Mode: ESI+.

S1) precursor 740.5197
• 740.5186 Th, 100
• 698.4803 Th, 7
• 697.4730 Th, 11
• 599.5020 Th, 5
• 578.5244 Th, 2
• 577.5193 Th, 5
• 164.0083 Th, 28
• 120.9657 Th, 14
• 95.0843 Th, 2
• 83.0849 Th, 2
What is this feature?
Tentatively the lipid PE 34:1 (C39H76NO8P, [M+Na]+). A better scan would help confirm this. Confidence 0.58. It comes off at 8.4 min.
Annotated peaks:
  83.0849 C6H11+
  164.0083 C2H8NNaO4P+
  577.5193 C37H69O4+
  599.5020 C37H68NaO4+
  740.5186 C39H76NNaO8P+ precursor

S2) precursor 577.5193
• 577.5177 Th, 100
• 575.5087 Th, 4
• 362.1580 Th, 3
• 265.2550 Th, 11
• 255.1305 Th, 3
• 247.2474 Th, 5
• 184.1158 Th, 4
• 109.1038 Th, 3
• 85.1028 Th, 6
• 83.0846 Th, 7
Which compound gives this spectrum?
Ion formula probably C37H69O4+. A better scan would help confirm this. It comes off at 11.8 min.

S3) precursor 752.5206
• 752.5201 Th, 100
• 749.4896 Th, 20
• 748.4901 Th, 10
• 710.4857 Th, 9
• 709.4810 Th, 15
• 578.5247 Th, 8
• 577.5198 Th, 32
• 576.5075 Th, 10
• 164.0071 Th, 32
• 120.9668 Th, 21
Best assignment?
Ion formula probably C40H76NNaO8P+. It comes off at 8.0 min.
Annotated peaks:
  164.0071 C6H5NaO4+•
  577.5198 C37H69O4+
  752.5201 C40H76NNaO8P+ precursor

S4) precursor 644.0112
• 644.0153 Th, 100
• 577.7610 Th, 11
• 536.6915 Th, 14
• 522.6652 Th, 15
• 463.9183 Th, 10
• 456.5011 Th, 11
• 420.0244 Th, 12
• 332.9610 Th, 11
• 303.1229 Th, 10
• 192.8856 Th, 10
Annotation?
Likely inorganic or metal-containing ion. Confidence 0.65. It comes off at 10.5 min.

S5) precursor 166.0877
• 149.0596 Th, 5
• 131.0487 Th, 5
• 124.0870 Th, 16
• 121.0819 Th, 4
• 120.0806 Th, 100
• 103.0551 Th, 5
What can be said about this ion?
Small ions: 120.0806 C8H10N+. It comes off at 9.4 min.

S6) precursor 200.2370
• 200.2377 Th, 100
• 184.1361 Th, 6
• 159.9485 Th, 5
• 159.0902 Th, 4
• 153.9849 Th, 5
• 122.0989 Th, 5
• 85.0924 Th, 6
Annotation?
Ion formula C13H30N+; adduct and structure open. A better scan would help confirm this. It comes off at 9.1 min.

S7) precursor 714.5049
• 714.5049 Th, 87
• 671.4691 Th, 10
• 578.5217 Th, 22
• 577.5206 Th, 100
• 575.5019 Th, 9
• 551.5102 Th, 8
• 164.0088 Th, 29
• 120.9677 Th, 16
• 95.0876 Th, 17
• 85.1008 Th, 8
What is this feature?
Likely the lipid PE 32:0 (C37H74NO8P, [M+Na]+). Confidence 0.82. It comes off at 8.3 min.
Annotated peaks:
  85.1008 C6H13+
  120.9677 C2H2O4P+
  164.0088 C2H8NNaO4P+
  575.5019 C35H68NaO4+
  714.5049 C37H74NNaO8P+ precursor

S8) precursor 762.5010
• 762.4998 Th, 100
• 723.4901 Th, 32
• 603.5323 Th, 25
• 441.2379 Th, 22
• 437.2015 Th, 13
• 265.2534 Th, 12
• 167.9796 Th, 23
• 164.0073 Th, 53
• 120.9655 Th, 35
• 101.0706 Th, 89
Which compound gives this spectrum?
Small ions: 101.0706 C4H9N2O+. It comes off at 8.7 min.

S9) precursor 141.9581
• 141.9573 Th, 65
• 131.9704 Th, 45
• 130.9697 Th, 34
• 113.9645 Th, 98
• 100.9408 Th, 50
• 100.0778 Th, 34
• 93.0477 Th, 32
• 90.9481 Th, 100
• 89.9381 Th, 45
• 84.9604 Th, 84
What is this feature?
Likely inorganic or metal-containing ion. Confidence 0.65. It comes off at 12.6 min.

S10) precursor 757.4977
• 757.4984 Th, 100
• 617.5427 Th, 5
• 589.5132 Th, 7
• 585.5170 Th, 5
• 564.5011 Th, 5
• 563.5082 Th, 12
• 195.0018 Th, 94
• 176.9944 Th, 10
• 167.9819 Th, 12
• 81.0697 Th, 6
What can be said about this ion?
Ion formula probably C39H75NaO10P+. It comes off at 8.9 min.

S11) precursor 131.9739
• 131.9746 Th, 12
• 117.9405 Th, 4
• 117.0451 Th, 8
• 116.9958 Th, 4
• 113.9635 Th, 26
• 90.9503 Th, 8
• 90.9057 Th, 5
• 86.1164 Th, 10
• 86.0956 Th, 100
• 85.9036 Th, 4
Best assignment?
Probably not a sample metabolite as such: iron adduct ion, FeC2H6NO2+. A better scan would help confirm this. Confidence 0.90. It comes off at 11.3 min.

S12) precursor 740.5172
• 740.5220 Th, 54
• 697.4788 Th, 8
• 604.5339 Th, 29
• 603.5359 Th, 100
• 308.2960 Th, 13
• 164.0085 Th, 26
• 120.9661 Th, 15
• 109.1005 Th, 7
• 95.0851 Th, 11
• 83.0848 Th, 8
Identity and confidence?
Small ions: 109.1005 C8H13+, 95.0851 C7H11+, 83.0848 C6H11+. It comes off at 8.9 min.

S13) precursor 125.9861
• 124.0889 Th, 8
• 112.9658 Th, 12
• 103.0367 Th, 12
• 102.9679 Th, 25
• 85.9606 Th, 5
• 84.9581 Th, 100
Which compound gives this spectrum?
Probably not a sample metabolite as such: calcium adduct ion, CaC3H4NO2+. Confidence 0.65. It comes off at 12.7 min.

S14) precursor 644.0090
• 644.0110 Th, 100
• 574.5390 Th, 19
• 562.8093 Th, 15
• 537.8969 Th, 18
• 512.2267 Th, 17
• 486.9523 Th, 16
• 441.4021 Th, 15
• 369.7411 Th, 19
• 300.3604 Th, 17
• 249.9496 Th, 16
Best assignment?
Likely inorganic or metal-containing ion. Confidence 0.65. It comes off at 12.9 min.

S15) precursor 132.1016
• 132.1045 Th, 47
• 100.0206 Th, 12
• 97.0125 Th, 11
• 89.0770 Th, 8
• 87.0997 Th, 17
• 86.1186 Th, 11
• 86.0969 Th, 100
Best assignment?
Likely formula C6H13NO2 ([M+H]+, ion C6H14NO2+). Likely class: Carboxylic acids and derivatives. A better scan would help confirm this. Confidence 0.87. It comes off at 9.1 min.
Annotated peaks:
  86.0969 C5H12N+ (CH2O2 lost)
Possible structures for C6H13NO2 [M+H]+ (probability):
  Leucine, CC(C)CC(N)C(=O)O (43%)
  Isoleucine, CCC(C)C(N)C(=O)O (6%)
  none of these (51%)

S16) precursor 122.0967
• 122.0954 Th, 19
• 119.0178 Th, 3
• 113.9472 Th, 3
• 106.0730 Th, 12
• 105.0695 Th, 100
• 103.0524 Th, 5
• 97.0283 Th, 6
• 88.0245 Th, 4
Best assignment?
Ion formula C8H12N+; adduct and structure open. Likely class: Benzene and substituted derivatives. A better scan would help confirm this. Confidence 0.98. It comes off at 12.8 min.
Annotated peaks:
  105.0695 C8H9+ (NH3 lost)
  122.0954 C8H12N+ precursor

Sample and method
Organism or sample type: Escherichia coli
Acquired on: maXis 4G
Preparation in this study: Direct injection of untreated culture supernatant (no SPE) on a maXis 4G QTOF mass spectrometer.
Sample: setting: American Gut bloom isolates; material: culture supernatant; extract: untreated, no SPE; method: direct injection, maXis 4G
Project: AMG Bloom Attack untreated supernatant
MassIVE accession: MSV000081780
